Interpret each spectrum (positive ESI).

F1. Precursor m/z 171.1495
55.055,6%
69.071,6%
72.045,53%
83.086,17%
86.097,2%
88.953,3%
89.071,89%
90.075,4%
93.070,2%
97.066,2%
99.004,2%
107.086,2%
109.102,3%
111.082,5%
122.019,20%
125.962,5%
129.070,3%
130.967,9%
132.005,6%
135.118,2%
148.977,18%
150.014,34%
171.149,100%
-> Tentatively 3-Cyclohexyl-1,1-dimethylurea, CN(C)C(=O)NC1CCCCC1 (C9H18N2O, [M+H]+). (p = 0.62). Eluted at 213 s.
Ranked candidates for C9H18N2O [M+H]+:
  3-Cyclohexyl-1,1-dimethylurea, CN(C)C(=O)NC1CCCCC1 0.62
  none of these 0.38
Fragment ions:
  55.055 C4H7+
  69.071 C5H9+
  72.045 C3H6NO+ (C6H13N lost)
  83.086 C6H11+ (C3H8N2O lost)
  89.071 C3H9N2O+ (C6H10 lost)
  171.149 precursor

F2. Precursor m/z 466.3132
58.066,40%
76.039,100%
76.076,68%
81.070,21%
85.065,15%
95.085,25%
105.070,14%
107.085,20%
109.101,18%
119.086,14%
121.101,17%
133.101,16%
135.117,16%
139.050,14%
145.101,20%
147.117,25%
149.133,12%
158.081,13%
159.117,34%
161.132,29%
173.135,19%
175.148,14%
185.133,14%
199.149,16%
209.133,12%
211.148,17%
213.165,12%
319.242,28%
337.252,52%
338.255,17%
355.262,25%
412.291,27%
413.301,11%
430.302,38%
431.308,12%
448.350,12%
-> Likely glycohyocholic acid, CC(CCC(=O)NCC(=O)O)C1CCC2C3C(O)C(O)C4CC(O)CCC4(C)C3CCC12C or a close isomer (C26H43NO6, [M+H]+). Likely class: Steroids and steroid derivatives. This scan alone may not settle the call. (p = 0.75). Eluted at 219 s.
Ranked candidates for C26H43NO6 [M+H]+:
  glycohyocholic acid, CC(CCC(=O)NCC(=O)O)C1CCC2C3C(O)C(O)C4CC(O)CCC4(C)C3CCC12C 0.21
  CC(CCC(=O)NCC(=O)O)C1CCC2C3CC(O)C4(O)CC(O)CCC4(C)C3CCC12C 0.03
  CC(CCC(=O)NCC(=O)O)C1CCC2C3(O)CCC4CC(O)CCC4(C)C3CC(O)C12C 0.03
  none of these 0.73
Fragment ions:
  58.066 C3H8N+
  76.039 C2H6NO2+
  76.076 C3H10NO+
  81.070 C6H9+
  85.065 C5H9O+
  95.085 C7H11+
  105.070 C8H9+
  107.085 C8H11+
  109.101 C8H13+
  119.086 C9H11+
  121.101 C9H13+
  133.101 C10H13+
  135.117 C10H15+
  145.101 C11H13+
  147.117 C11H15+
  149.133 C11H17+
  158.081 C7H12NO3+
  159.117 C12H15+
  161.132 C12H17+
  175.148 C13H19+
  185.133 C14H17+
  199.149 C15H19+
  209.133 C16H17+
  211.148 C16H19+
  213.165 C16H21+
  319.242 C24H31+
  337.252 C24H33O+
  355.262 C24H35O2+

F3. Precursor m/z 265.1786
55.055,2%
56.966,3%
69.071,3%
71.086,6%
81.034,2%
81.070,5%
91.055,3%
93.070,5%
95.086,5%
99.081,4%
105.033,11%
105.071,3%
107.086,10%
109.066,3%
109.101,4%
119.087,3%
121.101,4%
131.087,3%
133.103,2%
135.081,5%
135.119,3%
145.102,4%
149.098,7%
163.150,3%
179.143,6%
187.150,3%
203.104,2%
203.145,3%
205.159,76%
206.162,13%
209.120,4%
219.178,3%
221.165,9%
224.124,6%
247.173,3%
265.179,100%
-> C16H25O3+; most likely C16H24O3 as [M+H]+. No structure assigned. (p = 0.86). Eluted at 223 s.
Fragment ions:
  69.071 C5H9+
  71.086 C5H11+
  81.070 C6H9+
  93.070 C7H9+
  95.086 C7H11+
  99.081 C6H11O+
  105.033 C7H5O+
  107.086 C8H11+
  109.101 C8H13+
  121.101 C9H13+
  135.081 C9H11O+
  145.102 C11H13+
  179.143 C12H19O+ (C4H6O2 lost)
  205.159 C14H21O+ (C2H4O2 lost)
  265.179 precursor

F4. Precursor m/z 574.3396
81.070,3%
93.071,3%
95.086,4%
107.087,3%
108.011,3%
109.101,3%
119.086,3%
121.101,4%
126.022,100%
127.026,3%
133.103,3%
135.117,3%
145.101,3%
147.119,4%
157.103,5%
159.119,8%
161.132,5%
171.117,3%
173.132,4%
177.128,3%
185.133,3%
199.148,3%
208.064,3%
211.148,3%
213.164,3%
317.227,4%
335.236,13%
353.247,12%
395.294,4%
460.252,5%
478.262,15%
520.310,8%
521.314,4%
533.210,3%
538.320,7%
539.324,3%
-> C29H52NO8S+; most likely C29H51NO8S as [M+H]+. No structure assigned. Likely class: Steroids and steroid derivatives. This scan alone may not settle the call. (p = 0.89). Eluted at 214 s.
Fragment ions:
  126.022 C2H8NO3S+
  161.132 C12H17+
  460.252 C26H38NO4S+
  478.262 C26H40NO5S+ (C3H12O3 lost)
  520.310 C29H46NO5S+ (3 H2O lost)
  538.320 C29H48NO6S+ (2 H2O lost)

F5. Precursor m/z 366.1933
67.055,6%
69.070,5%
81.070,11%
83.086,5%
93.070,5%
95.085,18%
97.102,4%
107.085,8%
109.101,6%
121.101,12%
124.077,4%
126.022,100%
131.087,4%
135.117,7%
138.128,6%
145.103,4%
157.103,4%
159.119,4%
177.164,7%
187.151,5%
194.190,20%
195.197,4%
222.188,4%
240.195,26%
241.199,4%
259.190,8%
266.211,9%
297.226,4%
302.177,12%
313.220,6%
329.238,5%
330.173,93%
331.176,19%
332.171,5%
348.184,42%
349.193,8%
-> C16H32NO6S+; most likely C16H31NO6S as [M+H]+. No structure assigned. This scan alone may not settle the call. (p = 0.91). Eluted at 218 s.
Ranked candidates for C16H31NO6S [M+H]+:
  O=C(O)CCCCCCCCCCCCC(=O)NCCS(=O)(=O)O (in silico) 0.16
  none of these 0.84
Fragment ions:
  67.055 C5H7+
  69.070 C5H9+
  81.070 C6H9+
  83.086 C6H11+
  93.070 C7H9+
  95.085 C7H11+
  97.102 C7H13+
  107.085 C8H11+
  109.101 C8H13+
  121.101 C9H13+
  126.022 C2H8NO3S+
  135.117 C10H15+
  138.128 C9H16N+
  177.164 C13H21+
  187.151 C11H23S+
  194.190 C13H24N+
  240.195 C14H26NO2+
  259.190 C14H27O4+
  266.211 C16H28NO2+ (H4O4S lost)
  302.177 C15H28NO3S+ (CH2O2 + H2O lost)
  330.173 C16H28NO4S+ (2 H2O lost)
  348.184 C16H30NO5S+ (H2O lost)

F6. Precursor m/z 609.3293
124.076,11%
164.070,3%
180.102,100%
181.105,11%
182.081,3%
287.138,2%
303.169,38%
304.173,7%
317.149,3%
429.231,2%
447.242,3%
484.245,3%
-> Ion formula probably C33H45N4O7+. Likely class: Tetrapyrroles and derivatives. (p = 0.87). Eluted at 221 s.
Fragment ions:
  124.076 C7H10NO+
  180.102 C10H14NO2+
  303.169 C17H23N2O3+

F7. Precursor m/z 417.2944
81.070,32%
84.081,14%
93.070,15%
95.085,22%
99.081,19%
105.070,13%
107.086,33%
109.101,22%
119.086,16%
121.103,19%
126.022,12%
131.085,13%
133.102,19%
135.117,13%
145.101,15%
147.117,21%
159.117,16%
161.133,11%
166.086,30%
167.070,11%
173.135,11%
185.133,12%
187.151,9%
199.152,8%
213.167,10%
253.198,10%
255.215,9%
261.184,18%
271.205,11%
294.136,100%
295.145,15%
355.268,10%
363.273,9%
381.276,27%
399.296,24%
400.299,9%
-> Low-mass fragments fit 161.133 C12H17+, 159.117 C12H15+, 147.117 C11H15+, 145.101 C11H13+, 135.117 C10H15+, 133.102 C10H13+, 131.085 C10H11+, 119.086 C9H11+, 109.101 C8H13+, 107.086 C8H11+, 105.070 C8H9+, 95.085 C7H11+, 93.070 C7H9+, 84.081 C5H10N+, 81.070 C6H9+. Eluted at 213 s.

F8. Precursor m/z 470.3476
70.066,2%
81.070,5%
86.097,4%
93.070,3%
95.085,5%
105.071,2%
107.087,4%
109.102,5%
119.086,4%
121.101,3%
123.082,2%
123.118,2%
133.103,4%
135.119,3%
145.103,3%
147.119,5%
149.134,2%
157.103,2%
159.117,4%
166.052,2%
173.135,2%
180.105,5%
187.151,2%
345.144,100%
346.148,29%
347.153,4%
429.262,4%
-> Ion formula probably C26H48NO6+. This scan alone may not settle the call. Some main peaks are unassigned, so the spectrum may be mixed. Eluted at 211 s.

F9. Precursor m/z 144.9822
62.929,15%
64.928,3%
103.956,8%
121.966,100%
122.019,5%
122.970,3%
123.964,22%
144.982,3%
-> Reads as inorganic or metal-containing ion. (p = 0.80). Eluted at 215 s.

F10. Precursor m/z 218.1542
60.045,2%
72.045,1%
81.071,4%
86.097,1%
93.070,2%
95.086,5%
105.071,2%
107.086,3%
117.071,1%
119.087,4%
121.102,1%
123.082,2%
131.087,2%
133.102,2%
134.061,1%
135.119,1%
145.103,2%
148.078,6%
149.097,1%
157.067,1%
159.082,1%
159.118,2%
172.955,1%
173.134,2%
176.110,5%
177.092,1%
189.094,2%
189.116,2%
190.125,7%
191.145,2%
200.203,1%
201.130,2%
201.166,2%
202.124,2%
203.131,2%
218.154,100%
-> Ion formula probably C14H20NO+. Eluted at 214 s.

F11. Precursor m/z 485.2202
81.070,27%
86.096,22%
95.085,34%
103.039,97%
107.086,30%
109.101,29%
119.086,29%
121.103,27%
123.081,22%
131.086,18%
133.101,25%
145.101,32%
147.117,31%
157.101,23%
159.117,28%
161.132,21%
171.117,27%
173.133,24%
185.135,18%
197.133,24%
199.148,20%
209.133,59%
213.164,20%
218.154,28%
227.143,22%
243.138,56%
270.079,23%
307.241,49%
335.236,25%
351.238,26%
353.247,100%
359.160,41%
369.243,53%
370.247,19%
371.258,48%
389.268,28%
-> Low-mass fragments fit 173.133 C13H17+, 171.117 C13H15+, 161.132 C12H17+, 159.117 C12H15+, 157.101 C12H13+, 147.117 C11H15+, 145.101 C11H13+, 133.101 C10H13+, 131.086 C10H11+, 119.086 C9H11+, 109.101 C8H13+, 107.086 C8H11+, 103.039 C4H7O3+, 95.085 C7H11+, 86.096 C5H12N+, 81.070 C6H9+. Possible markers: 86.096 (leucine or isoleucine immonium). Eluted at 214 s.

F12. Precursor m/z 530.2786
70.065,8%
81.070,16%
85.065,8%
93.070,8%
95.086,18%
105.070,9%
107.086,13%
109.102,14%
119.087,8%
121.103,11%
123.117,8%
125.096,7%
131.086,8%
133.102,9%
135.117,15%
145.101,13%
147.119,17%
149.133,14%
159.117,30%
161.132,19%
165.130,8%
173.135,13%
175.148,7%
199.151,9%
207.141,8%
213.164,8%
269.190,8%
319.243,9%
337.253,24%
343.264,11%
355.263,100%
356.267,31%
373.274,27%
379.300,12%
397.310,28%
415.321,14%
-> Ion formula probably C22H44NO13+. This spectrum alone may not be enough to confirm it. Eluted at 222 s.

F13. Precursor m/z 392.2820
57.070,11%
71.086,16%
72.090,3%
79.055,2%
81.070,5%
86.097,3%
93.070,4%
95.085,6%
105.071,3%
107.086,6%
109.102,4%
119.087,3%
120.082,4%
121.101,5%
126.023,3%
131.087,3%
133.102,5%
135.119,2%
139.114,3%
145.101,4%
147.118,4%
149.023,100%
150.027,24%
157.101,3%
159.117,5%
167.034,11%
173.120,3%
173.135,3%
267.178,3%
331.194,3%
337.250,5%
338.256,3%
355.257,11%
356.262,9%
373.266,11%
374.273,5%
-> Tentative formulas, best first: C20H42NO4S+ 0.68; C23H38NO4+ 0.32. Top candidate: [M+H]+ of C20H41NO4S. Assuming C20H42NO4S+: fragments: 356.262 C20H38NO2S+, 159.117 C12H15+, 133.102 C10H13+, 121.101 C9H13+, 109.102 C8H13+, 107.086 C8H11+, 95.085 C7H11+, 81.070 C6H9+, 71.086 C5H11+, 57.070 C4H9+. Eluted at 212 s.

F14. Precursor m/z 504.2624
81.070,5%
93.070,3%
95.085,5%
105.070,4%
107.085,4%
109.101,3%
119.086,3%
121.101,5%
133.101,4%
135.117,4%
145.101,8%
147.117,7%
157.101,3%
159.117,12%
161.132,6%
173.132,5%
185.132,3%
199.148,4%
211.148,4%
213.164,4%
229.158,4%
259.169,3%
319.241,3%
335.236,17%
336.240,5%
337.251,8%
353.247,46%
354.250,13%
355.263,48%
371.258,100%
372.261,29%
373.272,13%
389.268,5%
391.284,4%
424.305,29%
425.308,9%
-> Composition C24H42NO8S+; not identified further. This scan alone may not settle the call. Some main peaks are unassigned, so the spectrum may be mixed. Eluted at 223 s.

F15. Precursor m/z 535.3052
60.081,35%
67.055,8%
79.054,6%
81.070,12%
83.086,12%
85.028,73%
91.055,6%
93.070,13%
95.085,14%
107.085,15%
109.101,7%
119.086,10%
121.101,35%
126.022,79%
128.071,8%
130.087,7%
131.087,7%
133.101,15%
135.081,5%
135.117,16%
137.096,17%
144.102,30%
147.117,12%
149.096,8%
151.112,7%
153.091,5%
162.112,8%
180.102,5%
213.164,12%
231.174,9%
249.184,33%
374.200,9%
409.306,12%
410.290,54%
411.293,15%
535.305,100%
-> C25H47N2O8S+; most likely C25H46N2O8S as [M+H]+. No structure assigned. (p = 0.83). Eluted at 218 s.
Ranked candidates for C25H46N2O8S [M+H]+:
  C[N+](C)(C)CC(CC(=O)[O-])OC(=O)CCCCCCCC=CCCCCCC(=O)NCCS(=O)(=O)O (in silico) 0.18
  none of these 0.82
Fragment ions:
  60.081 C3H10N+
  67.055 C5H7+
  79.054 C6H7+
  81.070 C6H9+
  83.086 C6H11+
  85.028 C4H5O2+
  91.055 C7H7+
  93.070 C7H9+
  95.085 C7H11+
  107.085 C8H11+
  109.101 C8H13+
  119.086 C9H11+
  121.101 C9H13+
  126.022 C2H8NO3S+
  128.071 C6H10NO2+
  130.087 C6H12NO2+
  133.101 C10H13+
  135.081 C9H11O+
  135.117 C10H15+
  137.096 C9H13O+
  144.102 C7H14NO2+
  147.117 C11H15+
  149.096 C10H13O+
  151.112 C10H15O+
  153.091 C9H13O2+
  162.112 C7H16NO3+
  180.102 C10H14NO2+
  213.164 C16H21+
  231.174 C16H23O+
  249.184 C16H25O2+
  374.200 C18H32NO5S+
  409.306 C23H41N2O4+
  410.290 C23H40NO5+
  535.305 precursor

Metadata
Organism: Mus musculus
MS platform: Q-Exactive
Preparation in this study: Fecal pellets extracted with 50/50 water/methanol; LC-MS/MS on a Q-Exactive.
Dose: 4 weeks
Genotype: LDLR knockout
Treatment: intermittent hypoxia (IHH)
Material: feces
Cage: 9
Time: collection 8
Setting: In chamber
Latitude and longitude as deposited: 32.84 N, 117.26 W
Medium: high-fat diet
Extract: 50/50 water/methanol
Dataset: Mouse Fecal Metabolites
